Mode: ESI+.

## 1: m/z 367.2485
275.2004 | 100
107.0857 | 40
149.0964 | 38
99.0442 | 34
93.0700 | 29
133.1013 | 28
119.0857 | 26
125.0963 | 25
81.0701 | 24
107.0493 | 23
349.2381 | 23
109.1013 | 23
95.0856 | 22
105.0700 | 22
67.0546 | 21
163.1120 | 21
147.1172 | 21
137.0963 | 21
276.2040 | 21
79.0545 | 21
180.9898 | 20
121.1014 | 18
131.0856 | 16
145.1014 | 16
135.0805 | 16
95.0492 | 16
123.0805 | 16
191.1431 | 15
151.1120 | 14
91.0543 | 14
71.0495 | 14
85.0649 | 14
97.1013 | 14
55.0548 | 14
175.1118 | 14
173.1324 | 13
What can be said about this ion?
Tentatively the lipid MG 18:4;O (C21H34O5, [M+H]+). tR 3.2 min.
Peak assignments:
m/z 55.0548 C4H7+
m/z 67.0546 C5H7+
m/z 71.0495 C4H7O+
m/z 79.0545 C6H7+
m/z 81.0701 C6H9+
m/z 85.0649 C5H9O+
m/z 91.0543 C7H7+
m/z 93.0700 C7H9+
m/z 95.0492 C6H7O+
m/z 95.0856 C7H11+
m/z 97.1013 C7H13+
m/z 99.0442 C5H7O2+
m/z 105.0700 C8H9+
m/z 107.0493 C7H7O+
m/z 107.0857 C8H11+
m/z 109.1013 C8H13+
m/z 119.0857 C9H11+
m/z 131.0856 C10H11+
m/z 133.1013 C10H13+
m/z 135.0805 C9H11O+
m/z 137.0963 C9H13O+
m/z 145.1014 C11H13+
m/z 147.1172 C11H15+
m/z 149.0964 C10H13O+
m/z 151.1120 C10H15O+
m/z 163.1120 C11H15O+
m/z 173.1324 C13H17+
m/z 175.1118 C12H15O+
m/z 191.1431 C13H19O+
m/z 275.2004 C18H27O2+
m/z 349.2381 C21H33O4+

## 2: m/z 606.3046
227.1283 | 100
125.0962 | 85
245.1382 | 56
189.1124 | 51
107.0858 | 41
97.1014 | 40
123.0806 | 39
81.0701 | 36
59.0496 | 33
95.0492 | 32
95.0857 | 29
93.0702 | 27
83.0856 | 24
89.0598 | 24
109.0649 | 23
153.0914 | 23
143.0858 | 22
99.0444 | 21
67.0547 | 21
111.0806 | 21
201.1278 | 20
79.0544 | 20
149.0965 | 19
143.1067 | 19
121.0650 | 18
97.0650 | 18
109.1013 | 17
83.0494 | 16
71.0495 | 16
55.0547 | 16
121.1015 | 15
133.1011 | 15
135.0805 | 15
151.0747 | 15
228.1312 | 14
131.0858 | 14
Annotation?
By mass alone: 143.0858 C11H11+, 133.1011 C10H13+, 131.0858 C10H11+, 109.1013 C8H13+, 107.0858 C8H11+, 97.1014 C7H13+, 95.0857 C7H11+, 93.0702 C7H9+, 89.0598 C4H9O2+, 83.0856 C6H11+, 81.0701 C6H9+, 79.0544 C6H7+, 67.0547 C5H7+, 59.0496 C3H7O+, 55.0547 C4H7+. Candidate ion formulas, none certain: C28H49NO11P+ 0.18; C35H44NO8+ 0.08. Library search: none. tR 3.2 min.

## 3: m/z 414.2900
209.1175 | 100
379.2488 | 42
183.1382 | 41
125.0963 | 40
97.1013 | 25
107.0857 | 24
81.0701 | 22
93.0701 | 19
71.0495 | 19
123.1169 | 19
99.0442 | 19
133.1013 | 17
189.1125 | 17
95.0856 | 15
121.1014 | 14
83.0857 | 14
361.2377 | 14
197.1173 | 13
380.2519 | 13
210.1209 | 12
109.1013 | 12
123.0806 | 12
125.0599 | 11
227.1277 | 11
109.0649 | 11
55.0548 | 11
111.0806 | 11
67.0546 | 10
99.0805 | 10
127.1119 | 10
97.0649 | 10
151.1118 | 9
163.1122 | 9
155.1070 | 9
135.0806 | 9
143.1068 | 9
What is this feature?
By mass alone: 133.1013 C10H13+, 123.1169 C9H15+, 109.1013 C8H13+, 107.0857 C8H11+, 97.1013 C7H13+, 95.0856 C7H11+, 93.0701 C7H9+, 83.0857 C6H11+, 81.0701 C6H9+, 67.0546 C5H7+, 55.0548 C4H7+. No formula scored well. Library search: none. tR 3.3 min.

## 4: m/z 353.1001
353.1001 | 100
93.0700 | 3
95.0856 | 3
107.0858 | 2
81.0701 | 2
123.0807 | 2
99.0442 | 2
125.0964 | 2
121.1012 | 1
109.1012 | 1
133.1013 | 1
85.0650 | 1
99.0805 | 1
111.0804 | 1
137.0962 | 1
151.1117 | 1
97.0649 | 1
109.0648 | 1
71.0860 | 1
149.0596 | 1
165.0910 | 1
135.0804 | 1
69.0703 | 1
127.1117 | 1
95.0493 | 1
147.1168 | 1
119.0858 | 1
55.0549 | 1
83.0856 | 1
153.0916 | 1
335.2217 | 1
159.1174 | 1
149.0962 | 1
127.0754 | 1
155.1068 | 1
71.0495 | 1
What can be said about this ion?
Ion formula probably C18H18NaO6+. tR 3.3 min.
Peak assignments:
m/z 55.0549 C4H7+
m/z 69.0703 C5H9+
m/z 71.0495 C4H7O+
m/z 71.0860 C5H11+
m/z 81.0701 C6H9+
m/z 83.0856 C6H11+
m/z 85.0650 C5H9O+
m/z 93.0700 C7H9+
m/z 95.0493 C6H7O+
m/z 95.0856 C7H11+
m/z 97.0649 C6H9O+
m/z 99.0442 C5H7O2+
m/z 99.0805 C6H11O+
m/z 107.0858 C8H11+
m/z 109.0648 C7H9O+
m/z 109.1012 C8H13+
m/z 111.0804 C7H11O+
m/z 119.0858 C9H11+
m/z 127.0754 C7H11O2+
m/z 133.1013 C10H13+
m/z 135.0804 C9H11O+
m/z 137.0962 C9H13O+
m/z 147.1168 C11H15+
m/z 149.0596 C9H9O2+
m/z 149.0962 C10H13O+
m/z 151.1117 C10H15O+
m/z 153.0916 C9H13O2+
m/z 159.1174 C12H15+
m/z 165.0910 C10H13O2+
m/z 353.1001 precursor

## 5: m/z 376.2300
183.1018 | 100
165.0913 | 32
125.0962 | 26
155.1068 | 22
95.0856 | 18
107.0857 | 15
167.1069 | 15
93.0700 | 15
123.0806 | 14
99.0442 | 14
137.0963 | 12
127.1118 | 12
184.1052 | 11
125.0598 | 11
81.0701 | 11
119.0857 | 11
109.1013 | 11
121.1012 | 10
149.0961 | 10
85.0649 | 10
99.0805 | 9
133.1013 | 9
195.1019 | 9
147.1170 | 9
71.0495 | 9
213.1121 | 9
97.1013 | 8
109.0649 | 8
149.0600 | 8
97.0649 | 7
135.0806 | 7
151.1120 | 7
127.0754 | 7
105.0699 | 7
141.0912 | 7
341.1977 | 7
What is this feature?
Candidate ion formulas, none certain: C16H35NNaO7+ 0.78. If right, neutral C16H35NO7, [M+Na]+. Under C16H35NNaO7+: fragments: 195.1019 C11H15O3+, 183.1018 C10H15O3+, 167.1069 C10H15O2+, 165.0913 C10H13O2+, 155.1068 C9H15O2+, 151.1120 C10H15O+, 149.0961 C10H13O+, 149.0600 C9H9O2+, 147.1170 C11H15+, 141.0912 C8H13O2+, 137.0963 C9H13O+, 135.0806 C9H11O+, 133.1013 C10H13+, 127.1118 C8H15O+, 127.0754 C7H11O2+, 125.0598 C7H9O2+, 119.0857 C9H11+, 109.1013 C8H13+, 109.0649 C7H9O+, 107.0857 C8H11+, 105.0699 C8H9+, 99.0805 C6H11O+, 99.0442 C5H7O2+, 97.1013 C7H13+, 97.0649 C6H9O+, 95.0856 C7H11+, 93.0700 C7H9+, 85.0649 C5H9O+, 81.0701 C6H9+, 71.0495 C4H7O+. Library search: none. tR 3.3 min.

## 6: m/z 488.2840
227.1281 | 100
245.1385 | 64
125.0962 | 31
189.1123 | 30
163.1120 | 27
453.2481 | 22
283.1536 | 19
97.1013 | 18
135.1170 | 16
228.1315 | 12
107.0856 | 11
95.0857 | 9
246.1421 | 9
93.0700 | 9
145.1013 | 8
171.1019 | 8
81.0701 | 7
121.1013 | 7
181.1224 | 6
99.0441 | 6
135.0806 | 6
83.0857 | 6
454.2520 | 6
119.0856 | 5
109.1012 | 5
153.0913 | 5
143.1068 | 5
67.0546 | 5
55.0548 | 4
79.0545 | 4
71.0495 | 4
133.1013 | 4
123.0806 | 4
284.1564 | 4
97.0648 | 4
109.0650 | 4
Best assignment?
Ion formula probably C24H42NO9+. This ion alone may not settle the call. tR 3.3 min.
Peak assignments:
m/z 55.0548 C4H7+
m/z 67.0546 C5H7+
m/z 71.0495 C4H7O+
m/z 79.0545 C6H7+
m/z 81.0701 C6H9+
m/z 83.0857 C6H11+
m/z 93.0700 C7H9+
m/z 95.0857 C7H11+
m/z 97.1013 C7H13+
m/z 99.0441 C5H7O2+
m/z 107.0856 C8H11+
m/z 109.1012 C8H13+
m/z 119.0856 C9H11+
m/z 133.1013 C10H13+
m/z 135.0806 C9H11O+
m/z 135.1170 C10H15+
m/z 143.1068 C8H15O2+
m/z 145.1013 C11H13+
m/z 153.0913 C9H13O2+
m/z 163.1120 C11H15O+
m/z 171.1019 C9H15O3+
m/z 181.1224 C11H17O2+
m/z 189.1123 C9H17O4+
m/z 227.1281 C12H19O4+
m/z 245.1385 C12H21O5+
m/z 283.1536 C15H23O5+
m/z 453.2481 C24H37O8+

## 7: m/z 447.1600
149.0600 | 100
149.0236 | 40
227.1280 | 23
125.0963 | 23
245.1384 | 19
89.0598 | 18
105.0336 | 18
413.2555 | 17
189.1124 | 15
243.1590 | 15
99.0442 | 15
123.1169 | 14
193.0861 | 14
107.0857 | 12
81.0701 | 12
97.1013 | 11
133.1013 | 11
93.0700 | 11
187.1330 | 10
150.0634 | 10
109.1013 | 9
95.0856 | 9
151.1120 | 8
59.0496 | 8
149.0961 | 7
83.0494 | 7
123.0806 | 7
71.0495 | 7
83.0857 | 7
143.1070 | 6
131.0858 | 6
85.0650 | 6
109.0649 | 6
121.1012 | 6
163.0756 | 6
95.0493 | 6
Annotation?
By mass alone: 133.1013 C10H13+, 131.0858 C10H11+, 123.1169 C9H15+, 109.1013 C8H13+, 107.0857 C8H11+, 97.1013 C7H13+, 95.0856 C7H11+, 93.0700 C7H9+, 89.0598 C4H9O2+, 83.0857 C6H11+, 81.0701 C6H9+, 59.0496 C3H7O+. Candidate ion formulas, none certain: C18H27N2O11+ 0.19. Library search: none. tR 3.2 min.

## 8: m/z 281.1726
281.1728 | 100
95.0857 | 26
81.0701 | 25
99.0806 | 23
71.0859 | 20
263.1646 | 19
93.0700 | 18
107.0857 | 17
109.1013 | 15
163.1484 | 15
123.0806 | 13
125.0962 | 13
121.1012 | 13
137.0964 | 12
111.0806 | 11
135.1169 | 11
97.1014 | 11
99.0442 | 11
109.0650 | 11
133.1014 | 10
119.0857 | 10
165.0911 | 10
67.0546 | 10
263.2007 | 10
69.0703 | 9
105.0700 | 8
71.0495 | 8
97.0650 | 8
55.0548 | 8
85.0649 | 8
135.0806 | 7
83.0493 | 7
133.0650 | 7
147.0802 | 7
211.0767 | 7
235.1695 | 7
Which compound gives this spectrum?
The ion is C16H25O4+. A better scan would help confirm this. tR 3.2 min.
Peak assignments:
m/z 55.0548 C4H7+
m/z 67.0546 C5H7+
m/z 69.0703 C5H9+
m/z 71.0495 C4H7O+
m/z 71.0859 C5H11+
m/z 81.0701 C6H9+
m/z 83.0493 C5H7O+
m/z 85.0649 C5H9O+
m/z 93.0700 C7H9+
m/z 95.0857 C7H11+
m/z 97.0650 C6H9O+
m/z 97.1014 C7H13+
m/z 99.0442 C5H7O2+
m/z 99.0806 C6H11O+
m/z 105.0700 C8H9+
m/z 107.0857 C8H11+
m/z 109.0650 C7H9O+
m/z 109.1013 C8H13+
m/z 111.0806 C7H11O+
m/z 119.0857 C9H11+
m/z 133.0650 C9H9O+
m/z 133.1014 C10H13+
m/z 135.0806 C9H11O+
m/z 135.1169 C10H15+
m/z 137.0964 C9H13O+
m/z 147.0802 C10H11O+
m/z 163.1484 C12H19+
m/z 165.0911 C10H13O2+
m/z 235.1695 C15H23O2+
m/z 263.1646 C16H23O3+
m/z 281.1728 precursor

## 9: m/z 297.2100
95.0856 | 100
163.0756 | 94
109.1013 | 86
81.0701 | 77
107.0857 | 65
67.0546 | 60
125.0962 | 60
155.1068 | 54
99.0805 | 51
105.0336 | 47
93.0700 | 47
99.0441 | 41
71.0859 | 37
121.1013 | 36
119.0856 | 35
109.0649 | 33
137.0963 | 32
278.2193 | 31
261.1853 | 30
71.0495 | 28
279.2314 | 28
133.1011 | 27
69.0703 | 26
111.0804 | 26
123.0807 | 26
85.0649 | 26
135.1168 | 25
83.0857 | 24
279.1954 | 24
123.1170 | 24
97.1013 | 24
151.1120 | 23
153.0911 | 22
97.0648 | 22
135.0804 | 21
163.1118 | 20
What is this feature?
By mass alone: 135.1168 C10H15+, 133.1011 C10H13+, 123.1170 C9H15+, 119.0856 C9H11+, 109.1013 C8H13+, 107.0857 C8H11+, 97.1013 C7H13+, 95.0856 C7H11+, 93.0700 C7H9+, 83.0857 C6H11+, 81.0701 C6H9+, 71.0859 C5H11+, 69.0703 C5H9+, 67.0546 C5H7+. No formula scored well. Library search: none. tR 3.3 min.

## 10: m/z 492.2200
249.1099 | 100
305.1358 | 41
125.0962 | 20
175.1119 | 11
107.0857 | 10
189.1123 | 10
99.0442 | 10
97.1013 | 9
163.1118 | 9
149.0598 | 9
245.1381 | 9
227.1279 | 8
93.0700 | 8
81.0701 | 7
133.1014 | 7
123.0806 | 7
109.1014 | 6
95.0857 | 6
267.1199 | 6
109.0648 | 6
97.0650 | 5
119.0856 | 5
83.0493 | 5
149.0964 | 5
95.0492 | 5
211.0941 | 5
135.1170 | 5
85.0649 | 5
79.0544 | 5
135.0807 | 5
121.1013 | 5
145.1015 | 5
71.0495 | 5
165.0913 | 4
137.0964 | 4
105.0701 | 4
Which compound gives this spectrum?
Ion formula probably C25H34NO9+. A better scan would help confirm this. tR 3.2 min.

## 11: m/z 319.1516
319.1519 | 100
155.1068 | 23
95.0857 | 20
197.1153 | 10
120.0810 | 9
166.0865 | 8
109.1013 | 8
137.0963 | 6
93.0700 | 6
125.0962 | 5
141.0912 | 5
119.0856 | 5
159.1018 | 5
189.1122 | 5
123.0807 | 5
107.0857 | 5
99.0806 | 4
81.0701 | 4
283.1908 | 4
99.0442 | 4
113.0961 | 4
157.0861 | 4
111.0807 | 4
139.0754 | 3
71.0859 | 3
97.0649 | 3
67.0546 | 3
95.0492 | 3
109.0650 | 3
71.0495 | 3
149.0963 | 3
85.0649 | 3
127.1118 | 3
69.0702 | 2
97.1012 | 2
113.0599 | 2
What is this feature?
By mass alone: 120.0810 C8H10N+, 119.0856 C9H11+, 109.1013 C8H13+, 107.0857 C8H11+, 97.1012 C7H13+, 95.0857 C7H11+, 93.0700 C7H9+, 81.0701 C6H9+, 71.0859 C5H11+, 69.0702 C5H9+, 67.0546 C5H7+. No formula scored well. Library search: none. tR 3.2 min.

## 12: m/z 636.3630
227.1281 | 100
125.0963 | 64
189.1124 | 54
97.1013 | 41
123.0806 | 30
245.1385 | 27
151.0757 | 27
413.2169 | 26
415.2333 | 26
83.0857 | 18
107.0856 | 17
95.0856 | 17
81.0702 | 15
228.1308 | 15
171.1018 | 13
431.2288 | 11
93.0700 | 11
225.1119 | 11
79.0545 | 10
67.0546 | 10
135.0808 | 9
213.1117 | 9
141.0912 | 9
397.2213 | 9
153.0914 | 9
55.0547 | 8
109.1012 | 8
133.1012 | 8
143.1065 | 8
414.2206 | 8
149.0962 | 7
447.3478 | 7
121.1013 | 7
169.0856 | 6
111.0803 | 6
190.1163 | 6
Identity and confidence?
Ion formula probably C30H54NO13+. tR 3.3 min.
Peak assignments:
m/z 55.0547 C4H7+
m/z 67.0546 C5H7+
m/z 79.0545 C6H7+
m/z 81.0702 C6H9+
m/z 83.0857 C6H11+
m/z 93.0700 C7H9+
m/z 95.0856 C7H11+
m/z 97.1013 C7H13+
m/z 107.0856 C8H11+
m/z 109.1012 C8H13+
m/z 111.0803 C7H11O+
m/z 133.1012 C10H13+
m/z 135.0808 C9H11O+
m/z 141.0912 C8H13O2+
m/z 143.1065 C8H15O2+
m/z 149.0962 C10H13O+
m/z 151.0757 C9H11O2+
m/z 153.0914 C9H13O2+
m/z 169.0856 C9H13O3+
m/z 171.1018 C9H15O3+
m/z 189.1124 C9H17O4+
m/z 213.1117 C11H17O4+
m/z 225.1119 C12H17O4+
m/z 227.1281 C12H19O4+
m/z 245.1385 C12H21O5+
m/z 397.2213 C21H33O7+
m/z 413.2169 C21H33O8+
m/z 415.2333 C21H35O8+
m/z 431.2288 C21H35O9+
m/z 447.3478 C28H47O4+

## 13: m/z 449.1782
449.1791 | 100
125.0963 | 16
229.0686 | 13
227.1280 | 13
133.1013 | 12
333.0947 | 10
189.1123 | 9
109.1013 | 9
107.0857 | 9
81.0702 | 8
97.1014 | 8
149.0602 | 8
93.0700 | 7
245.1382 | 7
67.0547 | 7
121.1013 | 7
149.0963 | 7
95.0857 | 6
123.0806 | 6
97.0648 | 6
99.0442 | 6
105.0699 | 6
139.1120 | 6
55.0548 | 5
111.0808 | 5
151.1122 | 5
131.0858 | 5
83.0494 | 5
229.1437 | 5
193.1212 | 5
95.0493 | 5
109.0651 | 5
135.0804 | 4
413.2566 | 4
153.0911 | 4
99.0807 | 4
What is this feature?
Ion C21H30NaO9+, likely [M+Na]+ of C21H30O9; structure open. This ion alone may not settle the call. tR 3.2 min.
Peak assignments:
m/z 55.0548 C4H7+
m/z 67.0547 C5H7+
m/z 81.0702 C6H9+
m/z 83.0494 C5H7O+
m/z 93.0700 C7H9+
m/z 95.0493 C6H7O+
m/z 95.0857 C7H11+
m/z 97.0648 C6H9O+
m/z 97.1014 C7H13+
m/z 99.0442 C5H7O2+
m/z 99.0807 C6H11O+
m/z 105.0699 C8H9+
m/z 107.0857 C8H11+
m/z 109.0651 C7H9O+
m/z 109.1013 C8H13+
m/z 111.0808 C7H11O+
m/z 131.0858 C10H11+
m/z 133.1013 C10H13+
m/z 135.0804 C9H11O+
m/z 139.1120 C9H15O+
m/z 149.0602 C9H9O2+
m/z 149.0963 C10H13O+
m/z 151.1122 C10H15O+
m/z 153.0911 C9H13O2+
m/z 189.1123 C9H17O4+
m/z 227.1280 C12H19O4+
m/z 229.0686 C8H14NaO6+
m/z 229.1437 C12H21O4+
m/z 333.0947 C15H18NaO7+
m/z 449.1791 precursor

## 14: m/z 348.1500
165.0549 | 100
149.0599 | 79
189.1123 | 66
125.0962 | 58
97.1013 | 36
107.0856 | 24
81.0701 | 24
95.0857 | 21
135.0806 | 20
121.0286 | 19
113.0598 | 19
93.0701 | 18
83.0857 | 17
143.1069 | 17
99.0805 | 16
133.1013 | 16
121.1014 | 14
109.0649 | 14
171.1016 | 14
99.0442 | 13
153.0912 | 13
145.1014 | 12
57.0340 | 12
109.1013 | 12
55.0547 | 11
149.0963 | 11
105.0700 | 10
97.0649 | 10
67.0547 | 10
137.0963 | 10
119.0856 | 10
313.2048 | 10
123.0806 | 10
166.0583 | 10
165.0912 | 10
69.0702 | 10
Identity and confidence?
By mass alone: 145.1014 C11H13+, 133.1013 C10H13+, 119.0856 C9H11+, 109.1013 C8H13+, 107.0856 C8H11+, 105.0700 C8H9+, 97.1013 C7H13+, 95.0857 C7H11+, 93.0701 C7H9+, 83.0857 C6H11+, 81.0701 C6H9+, 69.0702 C5H9+, 67.0547 C5H7+, 57.0340 C3H5O+, 55.0547 C4H7+. No formula scored well. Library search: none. tR 3.3 min.

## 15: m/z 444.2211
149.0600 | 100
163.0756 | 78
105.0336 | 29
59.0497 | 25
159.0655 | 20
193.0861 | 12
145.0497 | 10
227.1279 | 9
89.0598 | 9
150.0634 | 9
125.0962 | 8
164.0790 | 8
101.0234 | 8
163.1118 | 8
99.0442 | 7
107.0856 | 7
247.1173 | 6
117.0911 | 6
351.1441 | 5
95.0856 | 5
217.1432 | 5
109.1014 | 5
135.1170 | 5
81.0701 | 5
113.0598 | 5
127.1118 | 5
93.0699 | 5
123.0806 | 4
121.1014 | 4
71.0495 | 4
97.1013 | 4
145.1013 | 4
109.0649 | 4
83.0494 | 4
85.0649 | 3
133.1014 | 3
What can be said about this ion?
Ion C21H34NO9+, likely [M+NH4]+ of C21H30O9; structure open. tR 3.2 min.
Peak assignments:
m/z 59.0497 C3H7O+
m/z 81.0701 C6H9+
m/z 89.0598 C4H9O2+
m/z 93.0699 C7H9+
m/z 95.0856 C7H11+
m/z 99.0442 C5H7O2+
m/z 101.0234 C4H5O3+
m/z 105.0336 C7H5O+
m/z 107.0856 C8H11+
m/z 109.1014 C8H13+
m/z 113.0598 C6H9O2+
m/z 117.0911 C6H13O2+
m/z 127.1118 C8H15O+
m/z 135.1170 C10H15+
m/z 145.0497 C6H9O4+
m/z 149.0600 C9H9O2+
m/z 159.0655 C7H11O4+
m/z 163.0756 C10H11O2+
m/z 163.1118 C11H15O+
m/z 193.0861 C11H13O3+
m/z 217.1432 C11H21O4+
m/z 227.1279 C12H19O4+
m/z 247.1173 C11H19O6+
m/z 351.1441 C18H23O7+

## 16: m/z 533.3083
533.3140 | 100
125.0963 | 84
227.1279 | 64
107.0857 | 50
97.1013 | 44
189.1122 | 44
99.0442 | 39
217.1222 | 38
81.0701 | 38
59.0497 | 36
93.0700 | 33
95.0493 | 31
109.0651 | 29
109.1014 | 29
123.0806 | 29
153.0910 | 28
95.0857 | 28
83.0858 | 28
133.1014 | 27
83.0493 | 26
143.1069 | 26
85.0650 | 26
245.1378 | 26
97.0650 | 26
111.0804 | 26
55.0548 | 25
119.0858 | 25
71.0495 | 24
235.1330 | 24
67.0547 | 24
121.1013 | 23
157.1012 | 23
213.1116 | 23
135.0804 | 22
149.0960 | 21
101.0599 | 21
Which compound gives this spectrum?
By mass alone: 157.1012 C12H13+, 133.1014 C10H13+, 119.0858 C9H11+, 109.1014 C8H13+, 107.0857 C8H11+, 97.1013 C7H13+, 95.0857 C7H11+, 93.0700 C7H9+, 83.0858 C6H11+, 81.0701 C6H9+, 67.0547 C5H7+, 59.0497 C3H7O+, 55.0548 C4H7+. Candidate ion formulas, none certain: C30H45O8+ 0.18. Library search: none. tR 3.2 min.

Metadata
Organism: Homo sapiens
Acquired on: Q Exactive
Run details: extract: ethanol-water (9:1); material: arm skin swab; method: C18 reverse phase, positive ESI, Q Exactive
Accession: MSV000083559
